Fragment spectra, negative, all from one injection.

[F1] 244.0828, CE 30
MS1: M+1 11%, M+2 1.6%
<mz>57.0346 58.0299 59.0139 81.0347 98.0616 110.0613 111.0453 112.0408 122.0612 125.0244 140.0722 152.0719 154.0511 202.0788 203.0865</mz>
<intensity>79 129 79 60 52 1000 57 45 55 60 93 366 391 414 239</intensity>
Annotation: Likely formula C10H15NO6 ([M-H]-, ion C10H14NO6-). Confidence 0.86. tR 246 s.
Assigned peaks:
  57.0346 = C3H5O-
  58.0299 = C2H4NO-
  59.0139 = C2H3O2-
  81.0347 = C5H5O-
  98.0616 = C5H8NO-
  110.0613 = C6H8NO-
  111.0453 = C6H7O2-
  112.0408 = C5H6NO2-
  122.0612 = C7H8NO-
  125.0244 = C6H5O3-
  140.0722 = C7H10NO2-
  152.0719 = C8H10NO2- (loss of C2H4O4)
  154.0511 = C7H8NO3- (loss of C3H6O3)

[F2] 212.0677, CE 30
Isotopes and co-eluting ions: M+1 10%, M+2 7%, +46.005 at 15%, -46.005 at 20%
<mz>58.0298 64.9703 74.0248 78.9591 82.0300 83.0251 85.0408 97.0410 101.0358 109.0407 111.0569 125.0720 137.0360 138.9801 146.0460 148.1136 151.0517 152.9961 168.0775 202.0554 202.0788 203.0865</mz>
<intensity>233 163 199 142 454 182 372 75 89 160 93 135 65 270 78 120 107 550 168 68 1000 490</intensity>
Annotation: Neutral losses: CO2 to 168.0775, C5H7NO3 to 83.0251. Low-mass fragments fit 168.0775 C7H10N3O2-, 125.0720 C6H9N2O-, 109.0407 C5H5N2O-, 101.0358 C3H5N2O2-, 97.0410 C4H5N2O-, 85.0408 C3H5N2O-, 83.0251 C3H3N2O-, 82.0300 C4H4NO-, 74.0248 C2H4NO2-, 58.0298 C2H4NO-. tR 246 s.

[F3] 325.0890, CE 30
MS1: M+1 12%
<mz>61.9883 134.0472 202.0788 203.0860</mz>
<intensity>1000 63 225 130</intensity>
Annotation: Low-mass fragments fit 134.0472 C5H4N5-. Candidate ion formulas, none certain: C10H17N2O10- (45% of fragment height). tR 246 s.

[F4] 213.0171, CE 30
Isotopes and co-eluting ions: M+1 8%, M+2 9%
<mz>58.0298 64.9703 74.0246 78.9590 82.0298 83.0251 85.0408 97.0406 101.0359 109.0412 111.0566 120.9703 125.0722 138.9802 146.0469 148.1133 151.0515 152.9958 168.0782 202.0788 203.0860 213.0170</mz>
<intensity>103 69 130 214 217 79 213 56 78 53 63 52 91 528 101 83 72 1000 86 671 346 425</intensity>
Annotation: Ion formula C5H10O7P-; adduct and structure open. tR 246 s.

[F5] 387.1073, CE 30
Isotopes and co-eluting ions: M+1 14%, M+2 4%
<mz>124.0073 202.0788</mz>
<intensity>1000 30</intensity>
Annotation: Candidate ion formulas, none certain: C14H20N4O7P- (91% of fragment height). tR 247 s.

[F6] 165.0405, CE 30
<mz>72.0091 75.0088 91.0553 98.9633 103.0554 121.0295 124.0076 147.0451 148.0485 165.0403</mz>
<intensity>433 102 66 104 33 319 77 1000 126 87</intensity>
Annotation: Ion formula C5H9O6-; adduct and structure open. Much of the strong signal is not assigned to this ion. The spectrum may be mixed. tR 247 s.

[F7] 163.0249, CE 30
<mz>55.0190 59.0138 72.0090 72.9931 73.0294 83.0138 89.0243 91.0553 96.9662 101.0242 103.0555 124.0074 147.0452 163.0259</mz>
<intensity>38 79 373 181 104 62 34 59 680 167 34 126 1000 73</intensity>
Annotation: Likely formula C5H8O6 ([M-H]-, ion C5H7O6-). The spectrum may be mixed. tR 248 s.

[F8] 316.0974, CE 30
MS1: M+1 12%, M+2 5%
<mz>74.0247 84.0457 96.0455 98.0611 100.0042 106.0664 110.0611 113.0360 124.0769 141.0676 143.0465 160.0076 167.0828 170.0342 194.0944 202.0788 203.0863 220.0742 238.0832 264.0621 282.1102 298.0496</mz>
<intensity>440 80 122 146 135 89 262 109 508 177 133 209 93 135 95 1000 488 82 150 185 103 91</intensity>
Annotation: Ion formula probably C12H18N3O5S-. Confidence 0.63. tR 248 s.
Assigned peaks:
  74.0247 = C2H4NO2-
  84.0457 = C4H6NO-
  96.0455 = C5H6NO-
  98.0611 = C5H8NO-
  100.0042 = C3H2NO3-
  106.0664 = C7H8N-
  110.0611 = C6H8NO-
  113.0360 = C4H5N2O2-
  124.0769 = C7H10NO-
  141.0676 = C6H9N2O2-
  143.0465 = C5H7N2O3-
  160.0076 = C5H6NO3S-
  167.0828 = C8H11N2O2-
  170.0342 = C6H6N2O4-•
  238.0832 = C10H12N3O4- (loss of C2H6OS)
  282.1102 = C12H16N3O5- (loss of H2S)

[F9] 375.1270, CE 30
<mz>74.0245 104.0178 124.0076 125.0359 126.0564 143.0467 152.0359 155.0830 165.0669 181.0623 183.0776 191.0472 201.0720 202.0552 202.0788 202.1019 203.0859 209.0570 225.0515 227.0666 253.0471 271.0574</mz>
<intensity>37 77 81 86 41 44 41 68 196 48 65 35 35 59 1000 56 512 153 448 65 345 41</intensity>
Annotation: Low-mass fragments fit 155.0830 C7H11N2O2-, 125.0359 C5H5N2O2-. tR 251 s.

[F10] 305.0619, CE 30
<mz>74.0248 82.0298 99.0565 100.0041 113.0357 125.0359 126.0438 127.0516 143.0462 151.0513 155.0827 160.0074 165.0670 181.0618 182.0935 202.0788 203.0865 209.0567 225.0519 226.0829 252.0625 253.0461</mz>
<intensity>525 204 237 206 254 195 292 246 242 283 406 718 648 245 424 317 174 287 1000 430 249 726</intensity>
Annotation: Low-mass fragments fit 143.0462 C5H7N2O3-, 127.0516 C5H7N2O2-, 125.0359 C5H5N2O2-, 113.0357 C4H5N2O2-, 100.0041 C3H2NO3-, 99.0565 C4H7N2O-, 82.0298 C4H4NO-, 74.0248 C2H4NO2-. The spectrum may be mixed. tR 251 s.

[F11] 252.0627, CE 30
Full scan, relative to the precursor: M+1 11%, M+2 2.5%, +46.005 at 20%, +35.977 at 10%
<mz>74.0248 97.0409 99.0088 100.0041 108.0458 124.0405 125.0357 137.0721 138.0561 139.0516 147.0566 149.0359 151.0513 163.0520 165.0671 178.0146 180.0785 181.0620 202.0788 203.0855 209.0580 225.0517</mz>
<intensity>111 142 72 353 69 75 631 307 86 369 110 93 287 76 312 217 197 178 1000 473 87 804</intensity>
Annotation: Neutral losses: HCN to 225.0517. Low-mass fragments fit 139.0516 C6H7N2O2-, 138.0561 C7H8NO2-, 137.0721 C7H9N2O-, 125.0357 C5H5N2O2-, 124.0405 C6H6NO2-, 108.0458 C6H6NO-, 100.0041 C3H2NO3-, 99.0088 C4H3O3-, 97.0409 C4H5N2O-, 74.0248 C2H4NO2-. tR 251 s.

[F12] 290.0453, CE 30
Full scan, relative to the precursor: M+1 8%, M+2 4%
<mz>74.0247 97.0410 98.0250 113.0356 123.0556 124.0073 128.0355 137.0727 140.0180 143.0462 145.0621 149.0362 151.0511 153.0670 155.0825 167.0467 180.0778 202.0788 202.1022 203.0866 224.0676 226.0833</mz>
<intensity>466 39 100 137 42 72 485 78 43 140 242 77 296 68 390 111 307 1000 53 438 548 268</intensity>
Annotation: Low-mass fragments fit 155.0825 C7H11N2O2-, 153.0670 C7H9N2O2-, 145.0621 C5H9N2O3-, 143.0462 C5H7N2O3-, 128.0355 C5H6NO3-, 113.0356 C4H5N2O2-, 98.0250 C4H4NO2-, 74.0247 C2H4NO2-. tR 251 s.

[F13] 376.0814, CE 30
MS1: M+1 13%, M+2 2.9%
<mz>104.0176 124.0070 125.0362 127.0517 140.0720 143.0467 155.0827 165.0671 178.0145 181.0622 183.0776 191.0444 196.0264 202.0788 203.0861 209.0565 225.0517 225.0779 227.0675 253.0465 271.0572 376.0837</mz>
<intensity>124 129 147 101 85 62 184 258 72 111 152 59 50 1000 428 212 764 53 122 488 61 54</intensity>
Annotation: Low-mass fragments fit 155.0827 C7H11N2O2-, 140.0720 C7H10NO2-, 127.0517 C5H7N2O2-. tR 251 s.

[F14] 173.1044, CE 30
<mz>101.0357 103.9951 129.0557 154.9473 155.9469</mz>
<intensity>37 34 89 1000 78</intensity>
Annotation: Likely formula C6H14N4O2 ([M-H]-, ion C6H13N4O2-). Much of the strong signal is not assigned to this ion. tR 252 s.

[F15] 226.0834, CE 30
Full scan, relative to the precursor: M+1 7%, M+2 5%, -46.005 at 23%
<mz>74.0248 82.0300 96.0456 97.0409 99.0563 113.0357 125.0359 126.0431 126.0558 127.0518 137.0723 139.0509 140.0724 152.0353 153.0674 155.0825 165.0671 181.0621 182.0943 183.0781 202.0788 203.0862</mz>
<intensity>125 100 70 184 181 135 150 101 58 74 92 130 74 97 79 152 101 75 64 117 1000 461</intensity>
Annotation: Ion formula probably C9H12N3O4-. Confidence 0.65. tR 252 s.
Assigned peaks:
  74.0248 = C2H4NO2-
  82.0300 = C4H4NO-
  96.0456 = C5H6NO-
  97.0409 = C4H5N2O-
  99.0563 = C4H7N2O-
  113.0357 = C4H5N2O2-
  125.0359 = C5H5N2O2-
  126.0431 = C5H6N2O2-•
  126.0558 = C6H8NO2-
  127.0518 = C5H7N2O2- (loss of C4H5NO2)
  137.0723 = C7H9N2O- (loss of C2H3NO3)
  139.0509 = C6H7N2O2- (loss of C3H5NO2)
  140.0724 = C7H10NO2- (loss of C2H2N2O2)
  152.0353 = C7H6NO3- (loss of C2H6N2O)
  153.0674 = C7H9N2O2- (loss of C2H3NO2)
  155.0825 = C7H11N2O2- (loss of C2HNO2)
  165.0671 = C8H9N2O2- (loss of CH3NO2)
  181.0621 = C8H9N2O3- (loss of CH3NO)
  182.0943 = C8H12N3O2- (loss of CO2)
  183.0781 = C8H11N2O3- (loss of HNCO)

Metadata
MS platform: Thermo Orbitrap Exploris 120
Study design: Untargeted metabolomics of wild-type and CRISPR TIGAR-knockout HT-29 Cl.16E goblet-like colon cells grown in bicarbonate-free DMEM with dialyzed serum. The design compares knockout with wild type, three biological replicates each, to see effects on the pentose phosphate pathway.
Preparation in this study: Cells scraped in cold 80% methanol, sonicated, dried under nitrogen, reconstituted; HILIC (BEH Amide) negative-mode Orbitrap Exploris 120, m/z 70-1050, MS2 HCD; pooled QC injected every 10 runs.
This injection: run type: pooled QC; chromatography: HILIC; ACQUITY UPLC BEH Amide (150 x 2.1 mm, 1.7 μm); material: Tumor cells
Study: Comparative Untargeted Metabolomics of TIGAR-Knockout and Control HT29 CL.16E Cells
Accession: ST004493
